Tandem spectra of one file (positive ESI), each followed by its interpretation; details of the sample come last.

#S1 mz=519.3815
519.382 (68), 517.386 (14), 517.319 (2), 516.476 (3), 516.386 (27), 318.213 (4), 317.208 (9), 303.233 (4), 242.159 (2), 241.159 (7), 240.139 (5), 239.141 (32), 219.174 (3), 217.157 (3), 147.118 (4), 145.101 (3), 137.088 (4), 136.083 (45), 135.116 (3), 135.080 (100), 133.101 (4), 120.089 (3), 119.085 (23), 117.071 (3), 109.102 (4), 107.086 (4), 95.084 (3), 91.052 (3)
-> Small ions: 135.080 C9H11O+, 119.085 C9H11+. Observed at 10.6 min.

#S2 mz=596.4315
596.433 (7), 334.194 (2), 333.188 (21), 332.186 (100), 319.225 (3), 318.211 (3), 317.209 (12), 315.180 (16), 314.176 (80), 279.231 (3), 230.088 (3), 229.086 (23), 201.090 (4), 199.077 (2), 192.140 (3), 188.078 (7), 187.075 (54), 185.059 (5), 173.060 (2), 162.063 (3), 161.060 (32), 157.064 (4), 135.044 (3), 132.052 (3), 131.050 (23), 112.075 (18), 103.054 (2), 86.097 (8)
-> Ion formula probably C37H58NO5+. (p = 0.70). Observed at 10.6 min.
Fragment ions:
86.097: C5H12N+
112.075: C6H10NO+
131.050: C9H7O+
161.060: C10H9O2+
185.059: C12H9O2+
187.075: C12H11O2+
229.086: C14H13O3+
314.176: C19H24NO3+
332.186: C19H26NO4+
596.433: C37H58NO5+ precursor

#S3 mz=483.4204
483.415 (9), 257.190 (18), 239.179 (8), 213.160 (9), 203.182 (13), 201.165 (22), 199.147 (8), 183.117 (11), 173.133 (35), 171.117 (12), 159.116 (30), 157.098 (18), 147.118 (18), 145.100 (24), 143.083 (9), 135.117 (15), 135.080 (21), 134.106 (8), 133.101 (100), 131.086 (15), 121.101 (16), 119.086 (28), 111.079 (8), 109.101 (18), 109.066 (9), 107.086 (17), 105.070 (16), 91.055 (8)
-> Ion formula probably C33H55O2+. (p = 0.55). Observed at 10.9 min.
Fragment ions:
105.070: C8H9+
107.086: C8H11+
109.101: C8H13+
111.079: C7H11O+
119.086: C9H11+
121.101: C9H13+
131.086: C10H11+
133.101: C10H13+
135.080: C9H11O+
135.117: C10H15+
145.100: C11H13+
159.116: C12H15+
171.117: C13H15+
173.133: C13H17+
183.117: C14H15+
199.147: C15H19+
239.179: C18H23+
257.190: C18H25O+
483.415: C33H55O2+ precursor

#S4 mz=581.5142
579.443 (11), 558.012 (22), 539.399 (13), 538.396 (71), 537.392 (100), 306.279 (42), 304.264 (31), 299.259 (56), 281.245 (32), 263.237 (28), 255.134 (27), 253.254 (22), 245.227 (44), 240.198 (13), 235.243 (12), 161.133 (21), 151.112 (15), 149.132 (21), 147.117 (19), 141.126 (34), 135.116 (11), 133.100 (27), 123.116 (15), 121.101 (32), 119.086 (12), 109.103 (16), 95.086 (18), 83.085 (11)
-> Ion formula probably C36H69O5+. Observed at 11.0 min.

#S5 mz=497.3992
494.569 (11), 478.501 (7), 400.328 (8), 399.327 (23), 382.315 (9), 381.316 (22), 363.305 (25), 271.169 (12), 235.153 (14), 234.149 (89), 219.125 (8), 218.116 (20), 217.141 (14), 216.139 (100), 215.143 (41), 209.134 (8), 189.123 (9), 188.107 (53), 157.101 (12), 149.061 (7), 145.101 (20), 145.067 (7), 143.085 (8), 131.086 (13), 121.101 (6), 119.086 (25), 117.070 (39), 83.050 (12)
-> Ion formula probably C33H53O3+. This ion alone may not settle the call. Much of the strong signal is not assigned to this ion. Observed at 10.8 min.

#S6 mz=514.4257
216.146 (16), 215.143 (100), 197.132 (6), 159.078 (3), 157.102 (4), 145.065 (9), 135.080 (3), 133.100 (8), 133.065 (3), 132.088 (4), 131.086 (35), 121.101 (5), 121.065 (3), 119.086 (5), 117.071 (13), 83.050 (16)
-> Likely formula C33H52O3 ([M+NH4]+, ion C33H56NO3+). (p = 0.85). Observed at 10.8 min.
Fragment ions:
83.050: C5H7O+
117.071: C9H9+
119.086: C9H11+
121.101: C9H13+
131.086: C10H11+
133.100: C10H13+
145.065: C10H9O+
157.102: C12H13+
197.132: C15H17+
215.143: C15H19O+

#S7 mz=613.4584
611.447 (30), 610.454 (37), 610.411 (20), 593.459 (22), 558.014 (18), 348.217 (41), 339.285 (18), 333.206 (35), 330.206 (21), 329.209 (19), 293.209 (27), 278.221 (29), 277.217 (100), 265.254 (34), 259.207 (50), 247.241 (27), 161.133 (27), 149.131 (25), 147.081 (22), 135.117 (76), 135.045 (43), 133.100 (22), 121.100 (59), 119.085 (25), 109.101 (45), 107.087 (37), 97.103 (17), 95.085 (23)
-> Small ions: 161.133 C12H17+, 135.117 C10H15+, 119.085 C9H11+, 109.101 C8H13+. Observed at 10.5 min.

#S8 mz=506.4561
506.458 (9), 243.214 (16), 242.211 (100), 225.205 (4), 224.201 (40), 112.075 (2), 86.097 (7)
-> Ion formula probably C32H60NO3+. (p = 0.73). Observed at 10.9 min.
Fragment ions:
86.097: C5H12N+
224.201: C14H26NO+
242.211: C14H28NO2+

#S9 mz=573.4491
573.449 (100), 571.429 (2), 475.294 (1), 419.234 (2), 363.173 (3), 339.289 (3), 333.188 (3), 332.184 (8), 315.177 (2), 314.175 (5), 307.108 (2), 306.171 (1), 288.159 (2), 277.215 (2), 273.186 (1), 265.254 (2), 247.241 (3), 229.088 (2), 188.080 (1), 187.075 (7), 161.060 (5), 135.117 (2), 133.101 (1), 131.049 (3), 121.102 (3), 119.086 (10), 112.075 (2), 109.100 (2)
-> Ion formula probably C34H62NaO5+. This ion alone may not settle the call. Observed at 10.5 min.

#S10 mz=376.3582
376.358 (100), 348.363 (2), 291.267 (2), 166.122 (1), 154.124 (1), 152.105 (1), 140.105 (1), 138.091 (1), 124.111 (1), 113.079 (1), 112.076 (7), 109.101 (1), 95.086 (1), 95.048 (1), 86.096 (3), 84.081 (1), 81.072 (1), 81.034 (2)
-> Tentatively the lipid FA 20:2 amide of piperidine (C25H45NO, [M+H]+). (p = 0.52). Observed at 10.5 min.
Fragment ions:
81.034: C5H5O+
84.081: C5H10N+
86.096: C5H12N+
95.048: C6H7O+
95.086: C7H11+
109.101: C8H13+
112.076: C6H10NO+
124.111: C8H14N+
138.091: C8H12NO+
166.122: C10H16NO+
291.267: C20H35O+ (C5H11N lost)
348.363: C24H46N+ (CO lost)
376.358: C25H46NO+ precursor

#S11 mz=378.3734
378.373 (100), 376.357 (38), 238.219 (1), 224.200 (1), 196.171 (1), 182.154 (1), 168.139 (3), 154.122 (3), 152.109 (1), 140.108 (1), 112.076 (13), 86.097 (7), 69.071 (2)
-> The ion is C25H48NO+. Observed at 10.5 min.

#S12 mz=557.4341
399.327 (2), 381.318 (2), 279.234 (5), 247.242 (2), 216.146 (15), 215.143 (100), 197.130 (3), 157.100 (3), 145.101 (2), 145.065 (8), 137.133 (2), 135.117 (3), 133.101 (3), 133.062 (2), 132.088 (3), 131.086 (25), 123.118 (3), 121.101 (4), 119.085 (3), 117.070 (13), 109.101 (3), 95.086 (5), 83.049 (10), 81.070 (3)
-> Small ions: 131.086 C10H11+, 117.070 C9H9+, 83.049 C5H7O+. Observed at 10.8 min.

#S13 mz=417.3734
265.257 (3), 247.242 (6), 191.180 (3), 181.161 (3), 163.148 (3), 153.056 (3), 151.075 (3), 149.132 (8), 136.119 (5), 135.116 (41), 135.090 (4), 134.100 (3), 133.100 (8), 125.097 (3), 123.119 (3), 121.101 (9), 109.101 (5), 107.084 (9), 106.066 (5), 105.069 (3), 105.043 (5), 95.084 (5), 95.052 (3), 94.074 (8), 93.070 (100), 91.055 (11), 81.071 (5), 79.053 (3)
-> Ion formula probably C28H49O2+. (p = 0.73). Observed at 10.6 min.
Fragment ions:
81.071: C6H9+
91.055: C7H7+
93.070: C7H9+
107.084: C8H11+
109.101: C8H13+
121.101: C9H13+
135.116: C10H15+
149.132: C11H17+
247.242: C18H31+

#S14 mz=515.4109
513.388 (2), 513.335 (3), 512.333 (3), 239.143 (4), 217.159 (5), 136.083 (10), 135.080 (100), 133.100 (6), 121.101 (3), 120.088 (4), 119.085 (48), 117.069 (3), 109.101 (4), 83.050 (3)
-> Ion formula probably C33H55O4+. This ion alone may not settle the call. (p = 0.51). Observed at 10.6 min.
Fragment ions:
119.085: C9H11+
133.100: C10H13+
135.080: C9H11O+
217.159: C15H21O+
239.143: C17H19O+

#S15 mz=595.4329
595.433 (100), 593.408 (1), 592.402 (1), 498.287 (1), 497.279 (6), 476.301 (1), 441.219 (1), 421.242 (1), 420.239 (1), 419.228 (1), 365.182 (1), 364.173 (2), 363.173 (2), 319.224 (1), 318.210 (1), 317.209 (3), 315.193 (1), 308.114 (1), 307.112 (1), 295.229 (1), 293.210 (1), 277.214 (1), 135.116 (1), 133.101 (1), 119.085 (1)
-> Small ions: 135.116 C10H15+, 133.101 C10H13+. Observed at 10.5 min.

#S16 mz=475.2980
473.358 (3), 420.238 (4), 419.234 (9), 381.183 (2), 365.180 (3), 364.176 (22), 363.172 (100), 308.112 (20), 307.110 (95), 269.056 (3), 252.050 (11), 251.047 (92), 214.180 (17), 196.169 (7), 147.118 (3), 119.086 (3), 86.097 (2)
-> Likely formula C28H43O4P ([M+H]+, ion C28H44O4P+). Class: Organic phosphoric acids and derivatives. (p = 0.89). Observed at 10.5 min.
Ranked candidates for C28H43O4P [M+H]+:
30% bis(2,4-ditert-butylphenyl) hydrogen phosphate, CC(C)(C)c1ccc(OP(=O)(O)Oc2ccc(C(C)(C)C)cc2C(C)(C)C)c(C(C)(C)C)c1
7% bis(2,6-ditert-butylphenyl) hydrogen phosphate, CC(C)(C)c1cccc(C(C)(C)C)c1OP(=O)(O)Oc1c(C(C)(C)C)cccc1C(C)(C)C
4% CC(C)(C)CC(C)(C)c1ccc(OP(=O)(O)Oc2ccc(C(C)(C)CC(C)(C)C)cc2)cc1
3% bis(3,5-ditert-butylphenyl) hydrogen phosphate, CC(C)(C)c1cc(OP(=O)(O)Oc2cc(C(C)(C)C)cc(C(C)(C)C)c2)cc(C(C)(C)C)c1
56% other
Fragment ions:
251.047: C12H12O4P+
307.110: C16H20O4P+
363.172: C20H28O4P+
419.234: C24H36O4P+ (C4H8 lost)

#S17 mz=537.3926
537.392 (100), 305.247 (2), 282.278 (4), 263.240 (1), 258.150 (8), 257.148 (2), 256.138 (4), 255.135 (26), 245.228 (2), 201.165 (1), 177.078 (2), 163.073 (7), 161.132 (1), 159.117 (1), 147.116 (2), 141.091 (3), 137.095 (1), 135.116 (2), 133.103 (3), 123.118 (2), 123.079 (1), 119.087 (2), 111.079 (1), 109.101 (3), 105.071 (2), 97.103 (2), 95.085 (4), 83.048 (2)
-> Likely formula C33H54O4 ([M+Na]+, ion C33H54NaO4+). (p = 0.74). Observed at 11.0 min.
Fragment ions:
95.085: C7H11+
105.071: C8H9+
109.101: C8H13+
111.079: C5H12NaO+
123.079: C6H12NaO+
123.118: C9H15+
135.116: C10H15+
137.095: C9H13O+
141.091: C8H13O2+
159.117: C12H15+
161.132: C12H17+
163.073: C8H12NaO2+
255.135: C15H20NaO2+
305.247: C20H33O2+
537.392: C33H54NaO4+ precursor

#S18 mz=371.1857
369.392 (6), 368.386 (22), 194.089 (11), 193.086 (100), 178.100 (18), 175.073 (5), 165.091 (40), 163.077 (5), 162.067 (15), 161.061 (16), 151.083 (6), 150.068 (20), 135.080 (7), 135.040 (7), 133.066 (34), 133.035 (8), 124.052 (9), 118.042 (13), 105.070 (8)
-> Small ions: 165.091 C10H13O2+, 105.070 C8H9+. Observed at 10.7 min.

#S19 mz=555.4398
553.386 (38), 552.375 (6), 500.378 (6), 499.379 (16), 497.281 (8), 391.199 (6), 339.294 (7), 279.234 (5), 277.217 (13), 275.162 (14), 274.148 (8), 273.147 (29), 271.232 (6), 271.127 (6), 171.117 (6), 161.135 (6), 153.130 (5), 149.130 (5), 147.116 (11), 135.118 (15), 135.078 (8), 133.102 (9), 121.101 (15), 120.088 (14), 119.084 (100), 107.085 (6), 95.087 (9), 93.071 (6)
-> Small ions: 171.117 C13H15+, 133.102 C10H13+, 121.101 C9H13+, 107.085 C8H11+. Observed at 10.5 min.

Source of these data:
Source given for the study: food metagenome
Mass spectrometer: maXis
Study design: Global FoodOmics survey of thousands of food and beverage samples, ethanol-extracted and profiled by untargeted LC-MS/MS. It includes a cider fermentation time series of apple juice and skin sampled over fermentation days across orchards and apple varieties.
Material: food
Extract: ethanol-water
Method: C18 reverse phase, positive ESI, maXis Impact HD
Title: GFOP - Food - Plate1-26;28
Tags: Food, Global FoodOmics, GFOP, Beverage
Accession: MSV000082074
